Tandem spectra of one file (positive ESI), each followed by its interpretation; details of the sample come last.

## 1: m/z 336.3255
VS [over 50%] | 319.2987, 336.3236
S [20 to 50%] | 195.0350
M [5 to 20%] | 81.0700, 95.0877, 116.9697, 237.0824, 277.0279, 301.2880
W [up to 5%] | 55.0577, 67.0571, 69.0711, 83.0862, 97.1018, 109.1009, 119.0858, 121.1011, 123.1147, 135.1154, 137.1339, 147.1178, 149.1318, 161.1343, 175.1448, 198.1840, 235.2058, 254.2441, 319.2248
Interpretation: Fragments with one fitting formula: 121.1011 C9H13+, 119.0858 C9H11+, 109.1009 C8H13+, 83.0862 C6H11+, 81.0700 C6H9+. Elutes at 4.0 min.

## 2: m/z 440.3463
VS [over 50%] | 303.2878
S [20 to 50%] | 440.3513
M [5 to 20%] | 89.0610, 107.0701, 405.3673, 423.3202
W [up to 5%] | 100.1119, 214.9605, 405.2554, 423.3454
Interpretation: Formula candidates: C24H46N3O4+ (52% of fragment height). If right, neutral C24H45N3O4, [M+H]+. Assuming C24H46N3O4+: fragments: 423.3202 C24H43N2O4+, 107.0701 C4H11O3+. Elutes at 4.2 min.

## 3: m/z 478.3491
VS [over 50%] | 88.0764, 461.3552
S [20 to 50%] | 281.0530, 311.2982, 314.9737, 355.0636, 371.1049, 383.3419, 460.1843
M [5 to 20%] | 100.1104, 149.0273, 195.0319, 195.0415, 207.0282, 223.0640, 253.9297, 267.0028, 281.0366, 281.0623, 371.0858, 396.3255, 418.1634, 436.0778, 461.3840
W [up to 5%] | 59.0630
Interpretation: Ion formula probably C26H49NNaO5+. Another ion of the same compound would help confirm this. Elutes at 4.2 min.

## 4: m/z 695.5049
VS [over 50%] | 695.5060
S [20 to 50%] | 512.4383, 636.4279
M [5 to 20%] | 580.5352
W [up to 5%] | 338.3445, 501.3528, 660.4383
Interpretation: Composition C37H73N2NaO6P+; not identified further. Elutes at 4.6 min.

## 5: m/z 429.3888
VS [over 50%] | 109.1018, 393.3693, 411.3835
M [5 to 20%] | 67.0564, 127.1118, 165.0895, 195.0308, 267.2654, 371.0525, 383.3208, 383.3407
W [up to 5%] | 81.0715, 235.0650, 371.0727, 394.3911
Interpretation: Neutral losses: H2O to 411.3835, 2 H2O to 393.3693. Fragments with one fitting formula: 109.1018 C8H13+. Elutes at 4.7 min.

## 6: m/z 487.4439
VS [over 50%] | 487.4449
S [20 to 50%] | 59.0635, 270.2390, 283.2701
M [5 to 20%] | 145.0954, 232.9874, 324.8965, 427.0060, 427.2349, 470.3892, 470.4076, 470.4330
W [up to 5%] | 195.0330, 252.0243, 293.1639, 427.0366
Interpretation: Composition C28H59N2O4+; not identified further. Another ion of the same compound would help confirm this. Elutes at 4.7 min.

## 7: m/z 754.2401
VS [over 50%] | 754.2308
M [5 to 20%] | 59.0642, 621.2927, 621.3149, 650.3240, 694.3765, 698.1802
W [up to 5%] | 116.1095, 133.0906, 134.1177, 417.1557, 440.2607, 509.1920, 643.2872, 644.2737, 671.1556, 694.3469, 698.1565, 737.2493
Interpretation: Neutral losses: C4H8 to 698.1802. Fragments with one fitting formula: 134.1177 C6H16NO2+. Elutes at 4.8 min.

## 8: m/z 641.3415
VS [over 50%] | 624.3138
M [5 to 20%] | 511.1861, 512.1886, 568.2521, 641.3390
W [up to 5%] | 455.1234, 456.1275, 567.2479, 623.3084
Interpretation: Unassigned. Elutes at 4.8 min.

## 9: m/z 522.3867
VS [over 50%] | 522.3905 [C27H57NO6P+ precursor]
S [20 to 50%] | 350.3773 [C24H48N+]
M [5 to 20%] | 368.3891 [C24H50NO+], 504.3675
W [up to 5%] | 155.0086, 184.0757, 350.4214, 367.2144, 368.3728, 448.3568 [C24H51NO4P+], 479.3419, 504.3197, 504.3976
Interpretation: A weak lead: LPE O-22:1, C27H56NO6P, [M+H]+. A better scan would help confirm this. Estimated probability 0.80. Elutes at 4.8 min.

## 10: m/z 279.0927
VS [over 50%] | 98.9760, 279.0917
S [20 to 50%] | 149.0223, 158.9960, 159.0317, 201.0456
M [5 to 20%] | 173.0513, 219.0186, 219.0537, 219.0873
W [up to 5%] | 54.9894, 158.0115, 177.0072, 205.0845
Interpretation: Composition C18H16OP+; not identified further. Some main peaks are unassigned, so the spectrum may be mixed. Elutes at 5.1 min.

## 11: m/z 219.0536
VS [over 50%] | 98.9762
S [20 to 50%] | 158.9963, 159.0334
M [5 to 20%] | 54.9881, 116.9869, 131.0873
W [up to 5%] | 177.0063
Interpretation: Likely metal adduct ion. Estimated probability 0.60. Elutes at 5.2 min.

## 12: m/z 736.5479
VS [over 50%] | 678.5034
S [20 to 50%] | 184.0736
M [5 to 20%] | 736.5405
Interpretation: Formula candidates: C39H79NO9P+ (87% of fragment height). Elutes at 5.3 min.

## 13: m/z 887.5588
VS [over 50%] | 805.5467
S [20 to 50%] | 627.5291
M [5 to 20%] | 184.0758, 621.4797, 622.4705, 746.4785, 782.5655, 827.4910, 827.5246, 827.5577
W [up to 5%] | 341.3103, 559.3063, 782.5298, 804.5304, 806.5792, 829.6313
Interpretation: Ion formula probably C47H84O13P+. A better scan would help confirm this. Elutes at 6.0 min.

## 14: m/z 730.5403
VS [over 50%] | 184.0735 [C5H15NO4P+]
S [20 to 50%] | 185.0761
M [5 to 20%] | 125.0002 [C2H6O4P+], 712.5744, 728.2435
Interpretation: Ion formula probably C40H77NO8P+. Class: Glycerophospholipids. Estimated probability 0.77. Elutes at 6.1 min.

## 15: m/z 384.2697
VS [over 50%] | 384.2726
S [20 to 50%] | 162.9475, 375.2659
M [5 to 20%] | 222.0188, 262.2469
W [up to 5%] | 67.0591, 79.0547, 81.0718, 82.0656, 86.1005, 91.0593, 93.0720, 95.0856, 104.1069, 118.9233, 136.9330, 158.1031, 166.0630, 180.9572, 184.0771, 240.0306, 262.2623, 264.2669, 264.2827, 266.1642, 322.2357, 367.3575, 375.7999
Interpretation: Fragments with one fitting formula: 104.1069 C5H14NO+, 79.0547 C6H7+. Elutes at 6.1 min.

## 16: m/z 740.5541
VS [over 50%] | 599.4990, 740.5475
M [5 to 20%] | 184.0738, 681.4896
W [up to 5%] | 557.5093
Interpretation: Formula candidates: C42H79NO7P+ (81% of fragment height). If right, neutral C42H78NO7P, [M+H]+. Assuming C42H79NO7P+: peaks explained: 681.4896 C39H70O7P+, 184.0738 C5H15NO4P+. Neutral losses: C3H9N to 681.4896. Elutes at 6.1 min.

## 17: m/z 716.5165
VS [over 50%] | 575.4999
M [5 to 20%] | 184.0736 [C5H15NO4P+]
Interpretation: Composition C39H75NO8P+; not identified further. Class: Glycerophospholipids. A better scan would help confirm this. Estimated probability 0.97. Elutes at 6.5 min.

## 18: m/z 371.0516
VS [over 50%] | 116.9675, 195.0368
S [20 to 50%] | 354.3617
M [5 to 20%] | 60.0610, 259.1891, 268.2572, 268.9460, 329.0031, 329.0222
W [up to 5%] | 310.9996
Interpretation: Likely metal adduct ion. Estimated probability 0.78. Elutes at 7.1 min.

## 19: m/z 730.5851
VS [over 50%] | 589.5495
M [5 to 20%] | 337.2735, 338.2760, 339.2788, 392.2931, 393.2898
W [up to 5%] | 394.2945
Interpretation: Formula candidates: C45H81NO4P+ (93% of fragment height). Elutes at 7.4 min.

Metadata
Source: Homo sapiens
Method: positive mode QTOF
Material: fasted plasma
Clinical group: healthy control
Data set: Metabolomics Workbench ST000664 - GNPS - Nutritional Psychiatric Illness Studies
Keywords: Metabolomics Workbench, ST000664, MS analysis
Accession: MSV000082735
